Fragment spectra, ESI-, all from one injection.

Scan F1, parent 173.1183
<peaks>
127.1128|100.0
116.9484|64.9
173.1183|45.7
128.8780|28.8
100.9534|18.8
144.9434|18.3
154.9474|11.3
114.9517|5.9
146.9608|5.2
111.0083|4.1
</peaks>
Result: Mass differences fit CH2O2 to 127.1128.

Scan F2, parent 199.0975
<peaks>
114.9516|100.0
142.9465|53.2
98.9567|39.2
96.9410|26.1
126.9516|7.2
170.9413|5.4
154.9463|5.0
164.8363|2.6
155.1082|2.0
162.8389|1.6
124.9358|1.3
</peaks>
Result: Tentative composition C10H15O4-. Some main peaks are unassigned, so the spectrum may be mixed.

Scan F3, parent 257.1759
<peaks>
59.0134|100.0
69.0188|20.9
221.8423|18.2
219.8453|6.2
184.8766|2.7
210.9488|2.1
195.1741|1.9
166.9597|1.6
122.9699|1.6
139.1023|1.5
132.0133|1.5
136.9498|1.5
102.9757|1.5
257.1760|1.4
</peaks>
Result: Tentative formulas, best first: C14H25O4- (30% of fragment height).

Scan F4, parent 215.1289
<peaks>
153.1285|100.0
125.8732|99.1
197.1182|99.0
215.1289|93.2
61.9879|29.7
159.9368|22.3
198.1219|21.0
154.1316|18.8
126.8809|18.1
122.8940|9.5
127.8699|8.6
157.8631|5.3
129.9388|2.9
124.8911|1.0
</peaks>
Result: Composition C11H19O4-; not identified further.

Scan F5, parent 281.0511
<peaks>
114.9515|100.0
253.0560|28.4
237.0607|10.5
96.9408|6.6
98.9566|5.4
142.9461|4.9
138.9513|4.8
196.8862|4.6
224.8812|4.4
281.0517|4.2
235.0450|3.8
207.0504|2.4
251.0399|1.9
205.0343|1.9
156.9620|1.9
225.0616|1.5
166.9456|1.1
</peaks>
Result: Reads as inorganic or metal-containing ion. Confidence 0.80.

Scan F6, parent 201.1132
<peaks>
139.1128|100.0 (C9H15O- (loss of CH2O3))
201.1133|46.1 (precursor)
183.1027|39.1 (C10H15O3- (loss of H2O))
116.9485|31.8
192.9290|23.7
174.9184|17.4
140.1161|15.1
144.9430|14.8
76.9697|14.1
100.9535|11.8
114.9514|8.5
57.0342|7.5 (C3H5O- (loss of C7H12O3))
184.1062|6.5
111.0817|5.9 (C7H11O- (loss of C3H6O3))
98.9378|4.6
164.8361|4.5
191.9323|3.2
176.9336|3.1
173.9218|2.7
61.9880|2.3
94.9805|2.0
128.9485|1.9
137.0968|1.6
158.9234|1.4
190.9340|1.2
98.9567|1.1
172.9380|1.1
</peaks>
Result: Tentatively Sebacic acid, O=C(O)CCCCCCCCC(=O)O or a related isomer (C10H18O4, [M-H]-). Confidence 0.52.
Ranked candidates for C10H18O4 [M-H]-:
0.38 Sebacic acid, O=C(O)CCCCCCCCC(=O)O
0.04 4,5-dimethyloctanedioic acid, CC(CCC(=O)O)C(C)CCC(=O)O
0.58 something else

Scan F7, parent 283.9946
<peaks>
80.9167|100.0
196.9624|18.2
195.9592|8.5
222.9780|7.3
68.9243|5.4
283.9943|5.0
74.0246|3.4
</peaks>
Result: Reads as inorganic or metal-containing ion. Confidence 0.80.

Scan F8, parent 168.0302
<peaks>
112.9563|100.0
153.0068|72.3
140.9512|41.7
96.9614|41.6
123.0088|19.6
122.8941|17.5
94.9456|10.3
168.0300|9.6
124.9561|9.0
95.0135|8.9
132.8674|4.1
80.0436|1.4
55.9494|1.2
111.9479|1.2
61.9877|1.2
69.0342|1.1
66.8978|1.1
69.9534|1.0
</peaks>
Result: C7H6NO4-; most likely C7H7NO4 as [M-H]-. No structure assigned. Some main peaks are unassigned, so the spectrum may be mixed.

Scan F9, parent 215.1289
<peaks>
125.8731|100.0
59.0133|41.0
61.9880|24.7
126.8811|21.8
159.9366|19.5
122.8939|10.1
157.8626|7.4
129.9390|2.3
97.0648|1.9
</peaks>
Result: Composition C11H19O4-; not identified further. Some main peaks are unassigned, so the spectrum may be mixed.

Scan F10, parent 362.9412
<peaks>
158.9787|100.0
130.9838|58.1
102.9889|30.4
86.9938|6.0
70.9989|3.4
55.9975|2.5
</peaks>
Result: Reads as inorganic or metal-containing ion. Confidence 0.80.

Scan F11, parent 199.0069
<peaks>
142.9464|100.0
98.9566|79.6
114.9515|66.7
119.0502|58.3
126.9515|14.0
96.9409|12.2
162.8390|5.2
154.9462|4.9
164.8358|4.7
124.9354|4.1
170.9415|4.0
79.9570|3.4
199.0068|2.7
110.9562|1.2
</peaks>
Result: C8H7O4S-; most likely C8H8O4S as [M-H]-. No structure assigned. Some main peaks are unassigned, so the spectrum may be mixed.

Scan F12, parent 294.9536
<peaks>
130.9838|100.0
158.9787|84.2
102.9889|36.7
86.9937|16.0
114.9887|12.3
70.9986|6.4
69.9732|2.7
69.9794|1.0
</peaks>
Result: Reads as inorganic or metal-containing ion. Confidence 0.80.

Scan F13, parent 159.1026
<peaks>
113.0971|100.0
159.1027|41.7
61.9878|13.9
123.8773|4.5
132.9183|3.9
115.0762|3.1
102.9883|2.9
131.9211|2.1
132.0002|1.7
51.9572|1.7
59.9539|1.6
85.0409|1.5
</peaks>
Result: Tentative formulas, best first: C8H15O3- (42% of fragment height). Mass differences fit CH2O2 to 113.0971.

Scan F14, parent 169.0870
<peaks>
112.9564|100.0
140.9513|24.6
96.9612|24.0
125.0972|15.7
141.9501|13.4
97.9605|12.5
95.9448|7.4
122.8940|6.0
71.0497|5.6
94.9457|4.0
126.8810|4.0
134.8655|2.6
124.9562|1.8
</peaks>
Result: Tentative composition C9H13O3-. Some main peaks are unassigned, so the spectrum may be mixed.

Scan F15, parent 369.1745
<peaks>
96.9601|100.0 (HO4S-)
369.1746|26.2 (precursor)
79.9571|3.2
</peaks>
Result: C19H29O5S-; most likely C19H30O5S as [M-H]-. No structure assigned. Class: Steroids and steroid derivatives. Confidence 0.94.
Ranked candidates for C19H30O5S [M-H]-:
0.30 epiandrosterone sulfate, CC12CCC3C(CCC4CC(OS(=O)(=O)O)CCC43C)C1CCC2=O
0.16 4-androsten-3beta,17beta-diol 17-sulfate, CC12CCC(O)C=C1CCC1C2CCC2(C)C(OS(=O)(=O)O)CCC12
0.04 CC12CCCC1C1CC=C3CC(OS(=O)(=O)O)CC(O)C3(C)C1CC2
0.03 CC12CCCC1C1CC=C3CCCC(O)(OS(=O)(=O)O)C3(C)C1CC2
0.47 something else

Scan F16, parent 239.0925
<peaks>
195.1025|100.0 (C11H15O3- (loss of CO2))
151.1128|87.2 (C10H15O- (loss of C2O4))
181.8970|7.0
135.0814|5.1 (C9H11O- (loss of C3H4O4))
183.9128|4.7
96.9600|3.8
239.0925|2.8 (precursor)
149.0961|2.7
76.9698|2.2
55.0182|1.6
213.1932|1.4
52.0177|1.4
56.9244|1.4
210.1593|1.3
170.8827|1.3
196.2138|1.3
</peaks>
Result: [M-H]- of C12H16O5; best candidate, uncertain: CMPF, CCCc1oc(CCC(=O)O)c(C(=O)O)c1C. Class: Fatty Acyls. Confidence 0.58.
Ranked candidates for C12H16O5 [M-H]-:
0.58 CMPF, CCCc1oc(CCC(=O)O)c(C(=O)O)c1C
0.03 3,4-dimethyl-5-carboxyethyl-2-furanpropanoic acid, Cc1c(CCC(=O)O)oc(CCC(=O)O)c1C
0.03 5-(2-carboxyethyl)-3-methyl-4-propylfuran-2-carboxylic acid, CCCc1c(CCC(=O)O)oc(C(=O)O)c1C
0.03 CCCc1oc(CCC(=O)O)c(C)c1C(=O)O (in silico)
0.33 something else

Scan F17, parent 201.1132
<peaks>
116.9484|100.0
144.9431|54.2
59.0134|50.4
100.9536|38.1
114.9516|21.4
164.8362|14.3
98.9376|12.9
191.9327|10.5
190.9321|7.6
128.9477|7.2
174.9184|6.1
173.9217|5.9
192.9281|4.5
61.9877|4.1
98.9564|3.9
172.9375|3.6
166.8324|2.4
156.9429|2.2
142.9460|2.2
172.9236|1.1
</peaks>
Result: Composition C10H17O4-; not identified further. Some main peaks are unassigned, so the spectrum may be mixed.

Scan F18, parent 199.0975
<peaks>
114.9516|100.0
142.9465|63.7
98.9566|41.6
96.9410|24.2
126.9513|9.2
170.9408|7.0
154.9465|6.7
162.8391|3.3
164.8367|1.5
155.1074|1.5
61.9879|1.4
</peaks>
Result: Tentative composition C10H15O4-. Some main peaks are unassigned, so the spectrum may be mixed.

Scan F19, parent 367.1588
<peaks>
96.9600|100.0 (HO4S-)
367.1587|20.6 (precursor)
79.9571|3.9
69.0269|1.1
</peaks>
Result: [M-H]- of C19H28O5S; best candidate, uncertain: dehydroepiandrosterone sulfate, CC12CCC3C(CC=C4CC(OS(=O)(=O)O)CCC43C)C1CCC2=O. Class: Steroids and steroid derivatives. Confidence 0.66.
Ranked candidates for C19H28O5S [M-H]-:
0.66 dehydroepiandrosterone sulfate, CC12CCC3C(CC=C4CC(OS(=O)(=O)O)CCC43C)C1CCC2=O
0.06 CC1CC2C(CC=C3CC(OS(=O)(=O)O)CCC32C)C2CCC(=O)C12
0.28 something else
